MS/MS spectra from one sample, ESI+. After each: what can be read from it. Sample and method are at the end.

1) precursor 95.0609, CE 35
> 20 %:
95.0610 [C5H7N2+ precursor]
5–20 %:
68.0502 [C4H6N+] 67.0553
≤ 5 %:
54.0349 [C3H4N+] 67.0515
-> C5H7N2+; most likely C5H6N2 as [M+H]+. No structure assigned. tR 1004 s.

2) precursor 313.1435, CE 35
> 20 %:
91.0549 [C7H7+] 149.0236 [C8H5O3+]
5–20 %:
144.9277
-> [M+H]+ of C19H20O4; probably Benzyl butyl phthalate, CCCCOC(=O)c1ccccc1C(=O)OCc1ccccc1 or a near isomer. Class: Benzene and substituted derivatives. tR 1006 s.
Possible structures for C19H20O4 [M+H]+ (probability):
Benzyl butyl phthalate, CCCCOC(=O)c1ccccc1C(=O)OCc1ccccc1, p=85%
something else, p=15%

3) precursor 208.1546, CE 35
> 20 %:
101.0606 [C5H9O2+] 208.1555 [C9H22NO4+ precursor] 73.0658 [C4H9O+] 146.1186 128.9538 81.0338 [C5H5O+] 59.0501 [C3H7O+]
-> Tentative composition C9H22NO4+. tR 1006 s.

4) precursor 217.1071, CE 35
> 20 %:
155.0704 [C8H11O3+] 111.0446 [C6H7O2+] 173.0810 [C8H13O4+] 83.0500 [C5H7O+] 217.1071 [C10H17O5+ precursor]
5–20 %:
69.0707 [C5H9+] 101.0608 [C5H9O2+] 129.0557 [C6H9O3+] 89.0606 [C4H9O2+] 94.0441
-> [M+H]+ of C10H16O5; best candidate, uncertain: Lactone G (AA-DEG), O=C1CCCCC(=O)OCCOCCO1. A better scan would help confirm this. tR 1009 s.
Possible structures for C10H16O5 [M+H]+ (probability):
Lactone G (AA-DEG), O=C1CCCCC(=O)OCCOCCO1, p=58%
something else, p=42%

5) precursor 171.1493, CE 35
> 20 %:
125.1078 [C7H13N2+] 89.0717 [C3H9N2O+] 171.1496 [C9H19N2O+ precursor] 72.0452 [C3H6NO+]
5–20 %:
83.0865 [C6H11+] 111.0815 [C7H11O+] 143.1186 [C7H15N2O+] 100.1128 [C6H14N+]
-> C9H19N2O+; most likely C9H18N2O as [M+H]+. No structure assigned. tR 1011 s.

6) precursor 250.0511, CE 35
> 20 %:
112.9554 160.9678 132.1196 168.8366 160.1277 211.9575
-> Reads as inorganic or metal-containing ion. tR 1014 s.

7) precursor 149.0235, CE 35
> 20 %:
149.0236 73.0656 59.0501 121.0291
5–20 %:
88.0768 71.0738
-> Tentative composition C8H5O3+. A better scan would help confirm this. Much of the strong signal is not assigned to this ion. The spectrum may be mixed. tR 1019 s.

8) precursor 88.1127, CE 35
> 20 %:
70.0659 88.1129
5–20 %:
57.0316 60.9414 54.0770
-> Tentative composition C5H14N+. The spectrum may be mixed. tR 1023 s.

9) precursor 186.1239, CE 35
> 20 %:
186.1241 [C8H16N3O2+ precursor]
5–20 %:
140.1183 [C7H14N3+]
≤ 5 %:
107.0861 123.1174 110.0606 [C6H8NO+] 128.0714 [C6H10NO2+] 72.0816 [C4H10N+] 133.1026 53.0335
-> Tentative composition C8H16N3O2+. The call may need more than this one scan. tR 1024 s.

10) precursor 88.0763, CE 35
> 20 %:
88.0764 [C4H10NO+ precursor] 70.0659 [C4H8N+]
≤ 5 %:
59.9544
-> C4H10NO+; most likely C4H9NO as [M+H]+. No structure assigned. A better scan would help confirm this. tR 1030 s.
Possible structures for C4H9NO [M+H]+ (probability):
Dimethylacetamide, CC(=O)N(C)C, p=11%
1-hydroxy-2,2-dimethylaziridine, CC1(C)CN1O, p=5%
Isobutyramide, CC(C)C(N)=O, p=4%
something else, p=80%

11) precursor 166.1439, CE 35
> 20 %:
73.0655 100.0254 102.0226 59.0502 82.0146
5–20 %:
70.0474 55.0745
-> C7H20NO3+; most likely C7H16O3 as [M+NH4]+. No structure assigned. The spectrum may be mixed. tR 1033 s.

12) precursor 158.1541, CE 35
> 20 %:
158.1542 [C9H20NO+ precursor] 102.0923 [C5H12NO+]
5–20 %:
98.0973 [C6H12N+] 72.0818 [C4H10N+] 95.0866 [C7H11+] 58.0659 [C3H8N+]
-> C9H20NO+; most likely C9H19NO as [M+H]+. No structure assigned. tR 1033 s.

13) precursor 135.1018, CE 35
> 20 %:
73.0656 [C4H9O+]
5–20 %:
89.0603 [C4H9O2+] 87.0561 117.0663
≤ 5 %:
87.0814 [C5H11O+]
-> Tentatively 2-(2-Ethoxyethoxy)ethanol, CCOCCOCCO or a related isomer (C6H14O3, [M+H]+). Class: Organooxygen compounds. tR 1035 s.
Possible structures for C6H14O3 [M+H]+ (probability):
2-(2-Ethoxyethoxy)ethanol, CCOCCOCCO, p=46%
something else, p=54%

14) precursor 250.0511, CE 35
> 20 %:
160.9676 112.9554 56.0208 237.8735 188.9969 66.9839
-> Reads as inorganic or metal-containing ion. tR 1035 s.

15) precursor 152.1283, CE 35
> 20 %:
73.0657 [C4H9O+] 124.0761 134.0970 89.0604 [C4H9O2+]
5–20 %:
110.0608 135.1017 59.0500 [C3H7O+] 117.0917 [C6H13O2+] 108.0814
-> Tentatively 2-(2-Ethoxyethoxy)ethanol, CCOCCOCCO or a related isomer (C6H14O3, [M+NH4]+). Class: Organooxygen compounds. tR 1038 s.
Possible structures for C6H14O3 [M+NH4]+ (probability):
2-(2-Ethoxyethoxy)ethanol, CCOCCOCCO, p=49%
something else, p=51%

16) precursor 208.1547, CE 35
> 20 %:
101.0606 [C5H9O2+] 73.0660 [C4H9O+] 208.1550 [C9H22NO4+ precursor] 146.1185 59.0503 [C3H7O+] 133.8706
5–20 %:
61.0923
-> Tentative composition C9H22NO4+. tR 1038 s.

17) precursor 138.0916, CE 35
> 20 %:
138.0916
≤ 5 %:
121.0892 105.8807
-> Tentative composition C8H12NO+. A better scan would help confirm this. tR 1040 s.

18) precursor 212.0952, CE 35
> 20 %:
212.0955 [C7H18NO4S+ precursor]
5–20 %:
90.0920 [C4H12NO+] 123.0114 [C3H7O3S+] 72.0816 [C4H10N+] 168.0692 [C5H14NO3S+]
-> The ion is C7H18NO4S+. Class: Organic sulfonic acids and derivatives. tR 1045 s.
Possible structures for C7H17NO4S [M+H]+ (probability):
C[N+](C)(CCO)CCCS(=O)(=O)[O-], p=30%
something else, p=70%

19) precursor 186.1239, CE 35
> 20 %:
186.1242 [C8H16N3O2+ precursor]
5–20 %:
140.1185 [C7H14N3+]
≤ 5 %:
123.1176 98.0965 [C6H12N+] 72.0817 [C4H10N+]
-> Tentative composition C8H16N3O2+. tR 1045 s.
Possible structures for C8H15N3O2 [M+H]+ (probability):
2-(2-amino-5,6-dihydro-4H-pyrimidin-1-yl)butanoic acid, CCC(C(=O)O)N1CCCN=C1N, p=10%
2-(2-amino-4,5-dihydroimidazol-1-yl)-3-methylbutanoic acid, CC(C)C(C(=O)O)N1CCN=C1N, p=3%
CCCN(C)C1=CC(=O)C(O)NN1, p=3%
something else, p=84%

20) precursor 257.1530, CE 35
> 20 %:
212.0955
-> Tentative composition C12H21N2O4+. This ion alone may not settle the call. Much of the strong signal is not assigned to this ion. tR 1048 s.

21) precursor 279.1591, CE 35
> 20 %:
149.0237 [C8H5O3+]
5–20 %:
91.1304
≤ 5 %:
57.0706 [C4H9+]
-> Tentatively Dibutyl phthalate, CCCCOC(=O)c1ccccc1C(=O)OCCCC or a related isomer (C16H22O4, [M+H]+). Class: Benzene and substituted derivatives. tR 1048 s.
Possible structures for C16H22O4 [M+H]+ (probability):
Dibutyl phthalate, CCCCOC(=O)c1ccccc1C(=O)OCCCC, p=41%
Diisobutyl phthalate, CC(C)COC(=O)c1ccccc1C(=O)OCC(C)C, p=10%
Octyl hydrogen phthalate, CCCCCCCCOC(=O)c1ccccc1C(=O)O, p=7%
something else, p=42%

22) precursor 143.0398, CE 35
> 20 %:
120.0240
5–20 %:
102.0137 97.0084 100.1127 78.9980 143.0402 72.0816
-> No confident formula. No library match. tR 1050 s.

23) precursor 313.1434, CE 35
> 20 %:
91.0549 [C7H7+] 149.0237 [C8H5O3+]
-> [M+H]+ of C19H20O4; probably Benzyl butyl phthalate, CCCCOC(=O)c1ccccc1C(=O)OCc1ccccc1 or a near isomer. Class: Benzene and substituted derivatives. tR 1050 s.
Possible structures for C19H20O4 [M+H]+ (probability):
Benzyl butyl phthalate, CCCCOC(=O)c1ccccc1C(=O)OCc1ccccc1, p=86%
something else, p=14%

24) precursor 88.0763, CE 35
> 20 %:
88.0764 [C4H10NO+ precursor] 70.0659 [C4H8N+]
≤ 5 %:
65.6549 50.4285
-> C4H10NO+; most likely C4H9NO as [M+H]+. No structure assigned. A better scan would help confirm this. The spectrum may be mixed. tR 1053 s.
Possible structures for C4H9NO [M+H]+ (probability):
Dimethylacetamide, CC(=O)N(C)C, p=12%
1-hydroxy-2,2-dimethylaziridine, CC1(C)CN1O, p=5%
Isobutyramide, CC(C)C(N)=O, p=5%
something else, p=78%

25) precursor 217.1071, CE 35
> 20 %:
155.0708 [C8H11O3+] 111.0445 [C6H7O2+] 173.0816 [C8H13O4+] 101.0607 [C5H9O2+] 69.0710 [C5H9+]
5–20 %:
83.0501 [C5H7O+] 129.0555 [C6H9O3+] 89.0608 [C4H9O2+] 217.1095 [C10H17O5+ precursor] 171.0595
-> Tentatively Lactone G (AA-DEG), O=C1CCCCC(=O)OCCOCCO1 or a related isomer (C10H16O5, [M+H]+). tR 1053 s.
Possible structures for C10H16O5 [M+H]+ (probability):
Lactone G (AA-DEG), O=C1CCCCC(=O)OCCOCCO1, p=30%
something else, p=70%

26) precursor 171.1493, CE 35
> 20 %:
125.1077 [C7H13N2+] 89.0716 [C3H9N2O+] 171.1496 [C9H19N2O+ precursor] 72.0452 [C3H6NO+]
5–20 %:
83.0862 [C6H11+] 111.0809 [C7H11O+] 143.1183 [C7H15N2O+]
-> C9H19N2O+; most likely C9H18N2O as [M+H]+. No structure assigned. tR 1055 s.

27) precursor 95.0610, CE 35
> 20 %:
95.0611 [C5H7N2+ precursor]
5–20 %:
68.0502 [C4H6N+]
≤ 5 %:
50.7720 53.8817
-> C5H7N2+; most likely C5H6N2 as [M+H]+. No structure assigned. A better scan would help confirm this. tR 1055 s.
Possible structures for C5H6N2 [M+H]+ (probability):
Glutaronitrile, N#CCCCC#N, p=14%
2-methylpyrazine, Cc1cnccn1, p=6%
something else, p=80%

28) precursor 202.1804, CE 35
> 20 %:
102.0918 [C5H12NO+] 202.1807 [C11H24NO2+ precursor]
5–20 %:
62.0611 [C2H8NO+] 123.1177 [C9H15+] 194.9179 106.0295 58.9976
-> [M+H]+ of C11H23NO2, probably 4-Hydroxy-1-(2-hydroxyethyl)-2,2,6,6-tetramethylpiperidine, CC1(C)CC(O)CC(C)(C)N1CCO. Class: Piperidines. tR 1058 s.
Possible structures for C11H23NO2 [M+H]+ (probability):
4-Hydroxy-1-(2-hydroxyethyl)-2,2,6,6-tetramethylpiperidine, CC1(C)CC(O)CC(C)(C)N1CCO, p=76%
1-(2-hydroxyethyl)-2,2,5,6-tetramethylpiperidin-4-ol, CC1C(O)CC(C)(C)N(CCO)C1C, p=4%
1-(2-hydroxyethyl)-2,2,5,5-tetramethylpiperidin-4-ol, CC1(C)CN(CCO)C(C)(C)CC1O, p=4%
something else, p=16%

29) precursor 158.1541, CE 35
> 20 %:
158.1542 [C9H20NO+ precursor]
5–20 %:
98.0975 [C6H12N+] 95.0860 [C7H11+] 102.0923 [C5H12NO+] 58.0662 [C3H8N+] 99.9720 64.9966
-> Tentative composition C9H20NO+. tR 1061 s.
Possible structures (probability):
1-(1,1-dimethylpiperidin-1-ium-2-yl)ethanol, CC(O)C1CCCC[N+]1(C)C as [M]+, p=13%
4-[(dimethylamino)methyl]cyclohexan-1-ol, CN(C)CC1CCC(O)CC1 as [M+H]+, p=5%
1-(1,2-dimethylpyrrolidin-2-yl)propan-2-ol, CC(O)CC1(C)CCCN1C as [M+H]+, p=3%
something else, p=79%

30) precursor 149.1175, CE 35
> 20 %:
73.0656 [C4H9O+] 59.0500 [C3H7O+] 88.0766
5–20 %:
121.0294 76.9701 59.0572 63.9444
-> Tentative composition C7H17O3+. The call may need more than this one scan. The spectrum may be mixed. tR 1065 s.
Possible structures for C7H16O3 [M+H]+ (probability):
1-(1-methoxypropan-2-yloxy)propan-2-ol, COCC(C)OCC(C)O, p=15%
something else, p=85%

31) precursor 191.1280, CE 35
> 20 %:
73.0658 [C4H9O+] 101.0605 [C5H9O2+] 59.0501 [C3H7O+] 174.0008 164.0594 73.0622
-> Tentative composition C9H19O4+. tR 1068 s.
Possible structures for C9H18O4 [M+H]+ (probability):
2-[2-(2-ethoxyethoxy)ethoxymethyl]oxirane, CCOCCOCCOCC1CO1, p=27%
something else, p=73%

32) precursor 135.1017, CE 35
> 20 %:
73.0656 [C4H9O+]
5–20 %:
89.0604 [C4H9O2+] 87.0560 117.0662
-> Tentatively 2-(2-Ethoxyethoxy)ethanol, CCOCCOCCO or a related isomer (C6H14O3, [M+H]+). Class: Organooxygen compounds. tR 1080 s.
Possible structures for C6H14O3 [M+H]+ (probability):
2-(2-Ethoxyethoxy)ethanol, CCOCCOCCO, p=46%
something else, p=54%

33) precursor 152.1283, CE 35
> 20 %:
73.0655 [C4H9O+] 124.0759 134.0977 89.0609 [C4H9O2+] 110.0610 135.1021 [C6H15O3+] 59.0501 [C3H7O+]
5–20 %:
67.0557 [C5H7+]
-> Tentatively 2-(2-Ethoxyethoxy)ethanol, CCOCCOCCO or a related isomer (C6H14O3, [M+NH4]+). Class: Organooxygen compounds. tR 1083 s.
Possible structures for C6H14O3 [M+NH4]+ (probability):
2-(2-Ethoxyethoxy)ethanol, CCOCCOCCO, p=49%
something else, p=51%

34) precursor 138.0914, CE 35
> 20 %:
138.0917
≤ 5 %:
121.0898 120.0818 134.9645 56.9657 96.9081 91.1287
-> Tentative composition C8H12NO+. tR 1085 s.

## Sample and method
Source: Mus musculus
Acquired on: Thermo Q Exactive Orbitrap
Material: primary NK cells from spleen
Treatment: IL-2 and IL-15 stimulation
Dataset: Primary human and mouse NK cell metabolomics
